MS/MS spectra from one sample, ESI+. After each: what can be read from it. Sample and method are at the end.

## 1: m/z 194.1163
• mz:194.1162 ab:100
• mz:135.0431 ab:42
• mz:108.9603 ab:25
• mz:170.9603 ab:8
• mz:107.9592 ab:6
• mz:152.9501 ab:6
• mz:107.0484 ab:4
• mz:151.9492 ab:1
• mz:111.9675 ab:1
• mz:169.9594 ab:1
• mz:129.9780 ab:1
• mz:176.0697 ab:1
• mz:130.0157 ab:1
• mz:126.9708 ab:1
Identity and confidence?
Ion formula C11H16NO2+; adduct and structure open. Elutes at 5.3 min.

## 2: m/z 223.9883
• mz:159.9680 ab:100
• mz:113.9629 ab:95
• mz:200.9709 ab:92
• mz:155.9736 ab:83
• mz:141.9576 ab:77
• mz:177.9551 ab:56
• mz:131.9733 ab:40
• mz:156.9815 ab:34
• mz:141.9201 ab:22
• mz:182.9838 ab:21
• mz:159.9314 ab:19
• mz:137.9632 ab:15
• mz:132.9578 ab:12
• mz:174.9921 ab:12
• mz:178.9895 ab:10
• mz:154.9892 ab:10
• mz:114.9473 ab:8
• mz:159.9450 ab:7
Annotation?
Reads as inorganic or metal-containing ion. Estimated probability 0.80. Elutes at 5.4 min.

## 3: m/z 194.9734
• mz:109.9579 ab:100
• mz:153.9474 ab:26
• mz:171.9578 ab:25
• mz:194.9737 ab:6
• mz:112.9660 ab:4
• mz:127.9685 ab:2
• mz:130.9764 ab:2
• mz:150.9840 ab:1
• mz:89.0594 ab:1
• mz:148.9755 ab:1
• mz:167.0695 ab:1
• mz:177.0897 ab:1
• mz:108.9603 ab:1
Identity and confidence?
Reads as inorganic or metal-containing ion. Estimated probability 0.80. Elutes at 5.5 min.

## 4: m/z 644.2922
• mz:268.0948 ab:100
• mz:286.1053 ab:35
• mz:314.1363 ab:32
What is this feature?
[2M+NH4]+ of C18H19NO4, probably Coumarin 314, CCOC(=O)c1cc2cc3c4c(c2oc1=O)CCCN4CCC3. This ion alone may not settle the call. Estimated probability 0.82. Elutes at 5.5 min.
Annotated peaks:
268.0948 = C16H14NO3+ from *C(=O)c1cc2cc3c4c(c2oc1=O)CCCN4CCC3
286.1053 = C16H16NO4+ from *OC(=O)c1cc2cc3c4c(c2oc1=O)CCCN4CCC3
314.1363 = C18H20NO4+

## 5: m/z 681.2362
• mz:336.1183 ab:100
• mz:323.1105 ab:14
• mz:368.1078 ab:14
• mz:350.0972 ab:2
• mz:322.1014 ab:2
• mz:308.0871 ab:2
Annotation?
Tentative formulas, best first: C32H41O16+ 0.42. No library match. Elutes at 5.6 min.

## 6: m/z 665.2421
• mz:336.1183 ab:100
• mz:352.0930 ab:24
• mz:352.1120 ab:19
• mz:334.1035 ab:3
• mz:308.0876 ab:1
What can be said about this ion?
Tentative formulas, best first: C36H38N2NaO9+ 0.25. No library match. Elutes at 5.6 min.

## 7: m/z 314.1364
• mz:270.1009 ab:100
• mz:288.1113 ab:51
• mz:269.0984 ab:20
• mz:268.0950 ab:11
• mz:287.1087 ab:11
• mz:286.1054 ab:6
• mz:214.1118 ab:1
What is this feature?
Ion formula C18H20NO4+; adduct and structure open. Much of the strong signal is not assigned to this ion. Elutes at 5.6 min.

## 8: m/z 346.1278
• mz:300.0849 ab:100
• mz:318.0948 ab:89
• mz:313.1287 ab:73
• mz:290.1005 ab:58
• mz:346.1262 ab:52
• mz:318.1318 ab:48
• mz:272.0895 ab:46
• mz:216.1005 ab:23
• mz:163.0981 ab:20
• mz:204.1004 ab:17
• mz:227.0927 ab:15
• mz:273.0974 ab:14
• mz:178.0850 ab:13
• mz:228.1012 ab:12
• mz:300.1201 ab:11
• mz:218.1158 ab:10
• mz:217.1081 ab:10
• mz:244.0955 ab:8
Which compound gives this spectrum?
Ion formula probably C18H20NO6+. Estimated probability 0.69. Elutes at 5.6 min.
Annotated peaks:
163.0981 = C10H13NO+•
178.0850 = C10H12NO2+
204.1004 = C12H14NO2+
216.1005 = C13H14NO2+
217.1081 = C13H15NO2+•
218.1158 = C13H16NO2+
227.0927 = C14H13NO2+•
228.1012 = C14H14NO2+
244.0955 = C14H14NO3+
272.0895 = C15H14NO4+ loss of C3H6O2
273.0974 = C15H15NO4+•
290.1005 = C15H16NO5+ loss of C3H4O
300.0849 = C16H14NO5+ loss of C2H6O
300.1201 = C17H18NO4+ loss of CH2O2
318.0948 = C16H16NO6+ loss of C2H4
318.1318 = C17H20NO5+ loss of CO
346.1262 = precursor

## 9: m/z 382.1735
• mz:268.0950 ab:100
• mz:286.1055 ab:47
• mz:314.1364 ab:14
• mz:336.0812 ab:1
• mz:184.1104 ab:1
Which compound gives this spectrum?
Ion C21H24N3O4+, likely [M+H]+ of C21H23N3O4; structure open. Estimated probability 0.81. Elutes at 5.6 min.
Annotated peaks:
268.0950 = C16H14NO3+
286.1055 = C16H16NO4+ loss of C5H8N2
314.1364 = C18H20NO4+ loss of C3H4N2

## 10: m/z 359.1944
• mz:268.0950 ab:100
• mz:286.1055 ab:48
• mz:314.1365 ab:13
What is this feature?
Ion formula probably C20H27N2O4+. Much of the strong signal is not assigned to this ion. Elutes at 5.6 min.

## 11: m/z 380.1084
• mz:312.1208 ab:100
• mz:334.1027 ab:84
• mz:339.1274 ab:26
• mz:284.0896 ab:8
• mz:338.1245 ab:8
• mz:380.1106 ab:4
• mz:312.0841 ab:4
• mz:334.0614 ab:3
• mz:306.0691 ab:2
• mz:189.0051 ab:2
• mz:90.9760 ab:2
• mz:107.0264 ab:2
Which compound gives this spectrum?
Losses from the precursor: CH2O2 to 334.1027. Tentative formulas, best first: C19H19NNaO6+ 0.42. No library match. Elutes at 5.6 min.

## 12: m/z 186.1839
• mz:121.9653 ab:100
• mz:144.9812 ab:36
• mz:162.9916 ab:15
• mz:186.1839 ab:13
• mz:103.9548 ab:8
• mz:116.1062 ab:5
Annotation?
Ion formula C11H24NO+; adduct and structure open. Much of the strong signal is not assigned to this ion. Elutes at 5.7 min.

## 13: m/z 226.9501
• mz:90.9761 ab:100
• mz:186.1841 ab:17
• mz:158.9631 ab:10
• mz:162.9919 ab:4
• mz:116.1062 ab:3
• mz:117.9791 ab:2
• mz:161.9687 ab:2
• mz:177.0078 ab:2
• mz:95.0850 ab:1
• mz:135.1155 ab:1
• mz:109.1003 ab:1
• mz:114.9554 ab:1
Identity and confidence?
Likely salt cluster ion: C3HO4F3Na3+. Estimated probability 0.97. Elutes at 5.7 min.

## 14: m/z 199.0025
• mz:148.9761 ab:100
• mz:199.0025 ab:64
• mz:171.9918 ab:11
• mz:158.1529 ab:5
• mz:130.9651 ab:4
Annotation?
Reads as inorganic or metal-containing ion. Estimated probability 0.80. Elutes at 5.8 min.

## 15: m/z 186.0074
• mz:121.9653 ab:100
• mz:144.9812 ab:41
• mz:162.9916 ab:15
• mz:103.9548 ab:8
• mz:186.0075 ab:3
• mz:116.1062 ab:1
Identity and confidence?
Reads as inorganic or metal-containing ion. Estimated probability 0.80. Elutes at 5.8 min.

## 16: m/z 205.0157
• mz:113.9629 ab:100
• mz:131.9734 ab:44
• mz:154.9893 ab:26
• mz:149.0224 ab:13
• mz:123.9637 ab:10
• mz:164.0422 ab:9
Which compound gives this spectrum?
Reads as inorganic or metal-containing ion. Estimated probability 0.80. Elutes at 5.9 min.

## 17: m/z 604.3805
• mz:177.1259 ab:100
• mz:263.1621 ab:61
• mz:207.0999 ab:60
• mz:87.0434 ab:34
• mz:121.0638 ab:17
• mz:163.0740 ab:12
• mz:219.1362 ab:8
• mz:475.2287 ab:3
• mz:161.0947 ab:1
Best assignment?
[M+NH4]+ of C34H50O8, probably Cc1cc(CCC(=O)OCCOCCOCCOC(=O)CCc2cc(C)c(O)c(C(C)(C)C)c2)cc(C(C)(C)C)c1O. Class: Benzene and substituted derivatives. Estimated probability 0.85. Elutes at 6.0 min.
Possible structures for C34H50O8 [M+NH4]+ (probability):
Cc1cc(CCC(=O)OCCOCCOCCOC(=O)CCc2cc(C)c(O)c(C(C)(C)C)c2)cc(C(C)(C)C)c1O 0.85
not listed 0.15
Annotated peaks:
87.0434 = C4H7O2+
121.0638 = C8H9O+
163.0740 = C10H11O2+
177.1259 = C12H17O+ from *Cc1cc(C)c(O)c(C(C)(C)C)c1
207.0999 = C12H15O3+
219.1362 = C14H19O2+ from *C(=O)CCc1cc(C)c(O)c(C(C)(C)C)c1
263.1621 = C16H23O3+ from *CCOC(=O)CCc1cc(C)c(O)c(C(C)(C)C)c1

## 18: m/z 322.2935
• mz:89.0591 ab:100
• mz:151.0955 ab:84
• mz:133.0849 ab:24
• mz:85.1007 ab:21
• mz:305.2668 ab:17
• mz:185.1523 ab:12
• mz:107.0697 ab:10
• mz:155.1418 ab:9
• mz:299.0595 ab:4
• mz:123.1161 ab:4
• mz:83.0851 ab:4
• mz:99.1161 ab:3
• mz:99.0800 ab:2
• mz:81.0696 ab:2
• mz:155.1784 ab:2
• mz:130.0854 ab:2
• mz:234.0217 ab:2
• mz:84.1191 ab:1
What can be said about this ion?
Tentatively 2-[2-(2-undecoxyethoxy)ethoxy]ethanol, CCCCCCCCCCCOCCOCCOCCO or a related isomer (C17H36O4, [M+NH4]+). Class: Organooxygen compounds. Estimated probability 0.68. Elutes at 6.0 min.
Possible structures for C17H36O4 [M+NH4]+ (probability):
2-[2-(2-undecoxyethoxy)ethoxy]ethanol, CCCCCCCCCCCOCCOCCOCCO 0.68
2-[2-[2-(9-methyldecoxy)ethoxy]ethoxy]ethanol, CC(C)CCCCCCCCOCCOCCOCCO 0.07
not listed 0.25
Annotated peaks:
83.0851 = C6H11+
85.1007 = C6H13+
107.0697 = C4H11O3+
123.1161 = C9H15+
151.0955 = C6H15O4+
155.1418 = C10H19O+
305.2668 = C17H37O4+ loss of NH3

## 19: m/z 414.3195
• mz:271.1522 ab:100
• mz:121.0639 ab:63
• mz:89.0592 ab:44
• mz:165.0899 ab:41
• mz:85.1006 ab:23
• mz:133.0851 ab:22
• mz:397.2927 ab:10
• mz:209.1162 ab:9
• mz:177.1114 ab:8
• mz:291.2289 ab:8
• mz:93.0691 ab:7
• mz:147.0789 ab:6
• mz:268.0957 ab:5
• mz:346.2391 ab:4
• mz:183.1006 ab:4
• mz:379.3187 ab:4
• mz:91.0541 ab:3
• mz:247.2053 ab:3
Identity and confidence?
Ion C23H44NO5+, likely [M+NH4]+ of C23H40O5; structure open. Estimated probability 0.99. Elutes at 6.0 min.
Possible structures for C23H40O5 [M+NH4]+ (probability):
CCCCCCC(C)(C)c1ccc(OCCOCCOCCOCCO)cc1 0.30
not listed 0.70
Annotated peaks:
85.1006 = C6H13+
93.0691 = C7H9+
121.0639 = C8H9O+
147.0789 = C10H11O+
165.0899 = C10H13O2+
209.1162 = C12H17O3+
271.1522 = C14H23O5+
397.2927 = C23H41O5+ loss of NH3

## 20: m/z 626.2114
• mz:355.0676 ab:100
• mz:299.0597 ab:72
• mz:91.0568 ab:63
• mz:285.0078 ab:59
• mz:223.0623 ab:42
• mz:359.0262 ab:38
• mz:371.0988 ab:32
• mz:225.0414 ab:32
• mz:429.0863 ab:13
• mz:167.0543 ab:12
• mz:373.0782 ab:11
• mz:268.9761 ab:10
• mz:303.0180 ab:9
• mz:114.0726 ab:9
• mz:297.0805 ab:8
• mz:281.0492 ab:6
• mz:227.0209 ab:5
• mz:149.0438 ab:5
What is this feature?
Reads as siloxane background ion. Estimated probability 0.95. Elutes at 6.1 min.

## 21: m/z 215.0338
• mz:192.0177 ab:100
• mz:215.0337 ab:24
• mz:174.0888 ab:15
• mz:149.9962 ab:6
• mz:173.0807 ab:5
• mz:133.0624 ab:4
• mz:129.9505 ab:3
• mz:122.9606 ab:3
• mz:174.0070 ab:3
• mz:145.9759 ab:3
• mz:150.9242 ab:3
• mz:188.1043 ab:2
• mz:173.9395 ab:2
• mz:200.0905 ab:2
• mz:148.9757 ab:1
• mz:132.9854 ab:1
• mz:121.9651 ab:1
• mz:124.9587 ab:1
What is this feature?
Likely iron adduct ion: FeC6H13N3O2+. Estimated probability 0.63. Elutes at 6.1 min.

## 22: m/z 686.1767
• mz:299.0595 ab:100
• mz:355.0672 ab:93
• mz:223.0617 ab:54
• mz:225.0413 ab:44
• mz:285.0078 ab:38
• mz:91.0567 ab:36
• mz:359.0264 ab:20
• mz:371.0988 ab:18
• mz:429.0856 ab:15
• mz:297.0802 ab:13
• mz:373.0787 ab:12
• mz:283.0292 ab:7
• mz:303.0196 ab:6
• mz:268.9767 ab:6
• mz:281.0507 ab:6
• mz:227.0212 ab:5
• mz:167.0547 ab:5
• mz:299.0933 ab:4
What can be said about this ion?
Reads as siloxane background ion. Estimated probability 0.95. Elutes at 6.2 min.

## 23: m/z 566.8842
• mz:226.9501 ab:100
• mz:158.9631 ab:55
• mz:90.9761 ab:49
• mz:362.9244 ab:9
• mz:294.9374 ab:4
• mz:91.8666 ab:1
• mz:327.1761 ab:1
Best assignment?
Reads as inorganic or metal-containing ion. Estimated probability 0.80. Elutes at 6.3 min.

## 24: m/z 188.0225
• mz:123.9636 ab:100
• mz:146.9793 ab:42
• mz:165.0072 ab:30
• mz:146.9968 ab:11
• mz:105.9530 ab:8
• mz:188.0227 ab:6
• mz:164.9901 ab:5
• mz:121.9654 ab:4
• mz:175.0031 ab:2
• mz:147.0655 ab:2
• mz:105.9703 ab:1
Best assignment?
Likely iron adduct ion: FeC5H12N2O2+. Estimated probability 0.81. Elutes at 6.4 min.

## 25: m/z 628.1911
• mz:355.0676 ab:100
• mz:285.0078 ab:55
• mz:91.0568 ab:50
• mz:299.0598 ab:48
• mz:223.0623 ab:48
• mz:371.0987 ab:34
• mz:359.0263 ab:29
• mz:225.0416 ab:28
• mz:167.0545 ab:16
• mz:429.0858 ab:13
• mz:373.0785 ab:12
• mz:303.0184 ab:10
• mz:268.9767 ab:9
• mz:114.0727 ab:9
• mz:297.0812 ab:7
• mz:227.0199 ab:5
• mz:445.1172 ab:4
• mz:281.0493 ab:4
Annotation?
Reads as siloxane background ion. Estimated probability 0.95. Elutes at 6.6 min.

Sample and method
MS platform: Q Exactive
Sample: run type: pooled QC
Study: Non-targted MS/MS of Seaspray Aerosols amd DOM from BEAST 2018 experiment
